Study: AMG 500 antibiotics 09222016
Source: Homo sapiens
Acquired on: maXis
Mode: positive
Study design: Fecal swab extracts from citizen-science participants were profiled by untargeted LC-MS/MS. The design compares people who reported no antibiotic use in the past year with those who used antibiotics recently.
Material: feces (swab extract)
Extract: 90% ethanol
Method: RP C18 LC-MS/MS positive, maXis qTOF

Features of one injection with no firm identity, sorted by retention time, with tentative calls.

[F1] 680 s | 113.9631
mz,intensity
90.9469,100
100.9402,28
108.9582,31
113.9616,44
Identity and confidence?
Likely iron adduct ion: FeC2H4NO+. A better scan would help confirm this. (p = 0.94)

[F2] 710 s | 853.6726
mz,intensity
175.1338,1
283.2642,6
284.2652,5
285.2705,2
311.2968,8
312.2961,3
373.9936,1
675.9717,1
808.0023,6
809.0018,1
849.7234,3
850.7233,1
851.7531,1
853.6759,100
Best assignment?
Tentative composition C48H94NaO10+. This ion alone may not settle the call.

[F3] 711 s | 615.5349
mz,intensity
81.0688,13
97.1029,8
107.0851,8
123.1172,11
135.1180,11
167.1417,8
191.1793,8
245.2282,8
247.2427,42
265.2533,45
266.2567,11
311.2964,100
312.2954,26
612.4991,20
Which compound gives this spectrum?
Tentative composition C40H71O4+.

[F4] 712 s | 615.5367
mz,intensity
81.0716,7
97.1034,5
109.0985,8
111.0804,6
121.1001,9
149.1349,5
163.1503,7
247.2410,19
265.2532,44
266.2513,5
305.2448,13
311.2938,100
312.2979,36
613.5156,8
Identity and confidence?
Small ions: 121.1001 C9H13+, 111.0804 C7H11O+. No confident formula. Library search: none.

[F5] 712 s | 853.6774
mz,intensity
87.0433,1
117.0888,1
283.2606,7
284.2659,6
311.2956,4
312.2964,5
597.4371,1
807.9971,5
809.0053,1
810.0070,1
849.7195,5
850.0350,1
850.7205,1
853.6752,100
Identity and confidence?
Tentative composition C48H94NaO10+. This ion alone may not settle the call.

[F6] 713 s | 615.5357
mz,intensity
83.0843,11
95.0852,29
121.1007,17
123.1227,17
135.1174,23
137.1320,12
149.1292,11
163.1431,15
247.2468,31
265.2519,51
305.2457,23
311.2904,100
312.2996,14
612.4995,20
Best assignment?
Small ions: 163.1431 C7H19N2O2+, 137.1320 C10H17+, 121.1007 C9H13+, 95.0852 C7H11+. No confident formula. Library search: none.

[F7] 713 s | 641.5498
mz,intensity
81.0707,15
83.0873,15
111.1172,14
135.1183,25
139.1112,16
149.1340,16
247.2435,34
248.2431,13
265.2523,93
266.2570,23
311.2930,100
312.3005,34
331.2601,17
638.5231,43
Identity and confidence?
Small ions: 139.1112 C9H15O+, 111.1172 C8H15+. No confident formula. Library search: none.

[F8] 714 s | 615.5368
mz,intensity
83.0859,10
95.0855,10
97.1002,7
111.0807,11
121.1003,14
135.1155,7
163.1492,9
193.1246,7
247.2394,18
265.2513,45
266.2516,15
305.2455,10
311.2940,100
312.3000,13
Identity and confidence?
Small ions: 121.1003 C9H13+, 111.0807 C7H11O+, 97.1002 C7H13+, 95.0855 C7H11+, 83.0859 C6H11+. Ranked ion formulas (unconfirmed): C40H71O4+, score 0.17. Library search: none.

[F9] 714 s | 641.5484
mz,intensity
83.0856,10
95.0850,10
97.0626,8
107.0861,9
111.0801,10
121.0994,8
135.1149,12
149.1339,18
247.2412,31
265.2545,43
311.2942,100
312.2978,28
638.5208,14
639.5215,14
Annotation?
Small ions: 111.0801 C7H11O+, 95.0850 C7H11+, 83.0856 C6H11+. No confident formula. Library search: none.

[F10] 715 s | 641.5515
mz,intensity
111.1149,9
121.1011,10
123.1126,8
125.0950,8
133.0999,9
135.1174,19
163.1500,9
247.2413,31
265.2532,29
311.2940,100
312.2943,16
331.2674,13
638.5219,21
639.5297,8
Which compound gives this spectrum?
Small ions: 133.0999 C10H13+, 121.1011 C9H13+. Ranked ion formulas (unconfirmed): C42H73O4+, score 0.20. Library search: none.

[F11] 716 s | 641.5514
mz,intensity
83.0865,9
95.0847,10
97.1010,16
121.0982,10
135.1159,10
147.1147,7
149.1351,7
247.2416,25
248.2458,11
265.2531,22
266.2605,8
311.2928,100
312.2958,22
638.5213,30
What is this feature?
Small ions: 135.1159 C10H15+, 97.1010 C7H13+, 95.0847 C7H11+. No confident formula. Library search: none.

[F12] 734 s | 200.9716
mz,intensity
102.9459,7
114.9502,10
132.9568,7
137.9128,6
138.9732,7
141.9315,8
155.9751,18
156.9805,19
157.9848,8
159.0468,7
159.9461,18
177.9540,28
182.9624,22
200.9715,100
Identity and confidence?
Likely inorganic or metal-containing ion. (p = 0.80)

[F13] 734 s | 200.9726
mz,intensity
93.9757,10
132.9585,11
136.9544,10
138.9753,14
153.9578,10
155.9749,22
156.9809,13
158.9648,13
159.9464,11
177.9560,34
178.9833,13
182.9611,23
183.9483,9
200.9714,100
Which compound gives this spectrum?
Likely inorganic or metal-containing ion. (p = 0.65)

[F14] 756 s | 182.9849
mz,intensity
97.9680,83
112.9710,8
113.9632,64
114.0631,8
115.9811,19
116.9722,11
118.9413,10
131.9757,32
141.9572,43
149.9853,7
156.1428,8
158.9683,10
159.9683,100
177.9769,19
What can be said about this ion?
Likely inorganic or metal-containing ion. (p = 0.80)

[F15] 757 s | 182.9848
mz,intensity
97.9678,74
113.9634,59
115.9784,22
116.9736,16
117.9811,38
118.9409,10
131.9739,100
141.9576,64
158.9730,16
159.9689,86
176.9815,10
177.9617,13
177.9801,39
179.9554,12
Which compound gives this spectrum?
Likely inorganic or metal-containing ion. (p = 0.80)

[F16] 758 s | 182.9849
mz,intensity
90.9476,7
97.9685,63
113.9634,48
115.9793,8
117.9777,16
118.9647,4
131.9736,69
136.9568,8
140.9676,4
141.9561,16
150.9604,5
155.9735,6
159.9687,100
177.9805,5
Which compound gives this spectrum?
Likely inorganic or metal-containing ion. (p = 0.80)

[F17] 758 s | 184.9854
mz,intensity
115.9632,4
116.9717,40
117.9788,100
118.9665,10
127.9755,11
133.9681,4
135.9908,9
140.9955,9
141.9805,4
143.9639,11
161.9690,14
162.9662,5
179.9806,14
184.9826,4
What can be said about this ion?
Likely inorganic or metal-containing ion. (p = 0.80)

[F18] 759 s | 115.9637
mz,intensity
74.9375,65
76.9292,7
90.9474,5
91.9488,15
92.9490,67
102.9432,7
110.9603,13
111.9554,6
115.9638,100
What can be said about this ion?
Likely inorganic or metal-containing ion. (p = 0.80)

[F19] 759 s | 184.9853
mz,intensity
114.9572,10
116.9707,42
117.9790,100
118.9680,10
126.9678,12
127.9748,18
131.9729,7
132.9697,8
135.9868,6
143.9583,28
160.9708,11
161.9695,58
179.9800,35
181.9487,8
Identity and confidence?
Likely inorganic or metal-containing ion. (p = 0.80)

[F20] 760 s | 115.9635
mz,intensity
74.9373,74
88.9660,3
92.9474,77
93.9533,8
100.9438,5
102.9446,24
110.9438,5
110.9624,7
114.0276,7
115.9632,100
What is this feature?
Likely inorganic or metal-containing ion. (p = 0.80)

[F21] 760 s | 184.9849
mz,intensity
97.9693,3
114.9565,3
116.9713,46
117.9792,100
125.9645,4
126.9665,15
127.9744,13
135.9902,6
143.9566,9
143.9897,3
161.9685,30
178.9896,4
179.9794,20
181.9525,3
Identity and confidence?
Likely inorganic or metal-containing ion. (p = 0.80)

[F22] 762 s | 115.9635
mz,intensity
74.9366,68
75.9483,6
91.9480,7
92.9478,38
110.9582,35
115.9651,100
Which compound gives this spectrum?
Likely inorganic or metal-containing ion. (p = 0.80)

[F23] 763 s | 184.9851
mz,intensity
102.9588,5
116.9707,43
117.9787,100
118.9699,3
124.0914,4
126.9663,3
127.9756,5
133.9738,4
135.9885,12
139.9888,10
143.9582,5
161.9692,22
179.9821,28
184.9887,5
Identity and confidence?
Likely inorganic or metal-containing ion. (p = 0.80)

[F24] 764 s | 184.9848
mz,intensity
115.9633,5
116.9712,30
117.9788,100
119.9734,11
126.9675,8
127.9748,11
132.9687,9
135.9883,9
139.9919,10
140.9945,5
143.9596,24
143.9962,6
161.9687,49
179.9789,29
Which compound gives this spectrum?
Likely inorganic or metal-containing ion. (p = 0.80)

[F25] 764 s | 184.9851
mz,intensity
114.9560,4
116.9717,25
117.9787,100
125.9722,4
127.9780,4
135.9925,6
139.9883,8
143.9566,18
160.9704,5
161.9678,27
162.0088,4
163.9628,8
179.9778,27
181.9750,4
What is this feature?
Likely inorganic or metal-containing ion. (p = 0.80)

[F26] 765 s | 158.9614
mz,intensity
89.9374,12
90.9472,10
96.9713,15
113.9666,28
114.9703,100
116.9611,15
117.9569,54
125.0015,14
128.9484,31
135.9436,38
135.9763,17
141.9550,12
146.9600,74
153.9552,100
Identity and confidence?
Likely inorganic or metal-containing ion. (p = 0.80)

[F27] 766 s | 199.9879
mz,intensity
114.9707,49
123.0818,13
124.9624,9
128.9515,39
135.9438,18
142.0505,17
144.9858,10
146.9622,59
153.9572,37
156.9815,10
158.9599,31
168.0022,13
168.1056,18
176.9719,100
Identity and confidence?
Likely inorganic or metal-containing ion. (p = 0.80)

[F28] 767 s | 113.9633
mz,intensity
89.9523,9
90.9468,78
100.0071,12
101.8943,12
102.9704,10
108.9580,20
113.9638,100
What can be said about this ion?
Likely iron adduct ion: FeC2H4NO+. A better scan would help confirm this. (p = 0.94)

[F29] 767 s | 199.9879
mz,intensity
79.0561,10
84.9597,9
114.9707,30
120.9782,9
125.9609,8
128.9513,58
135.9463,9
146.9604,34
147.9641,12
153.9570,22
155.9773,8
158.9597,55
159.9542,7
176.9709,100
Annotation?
Likely inorganic or metal-containing ion. (p = 0.80)
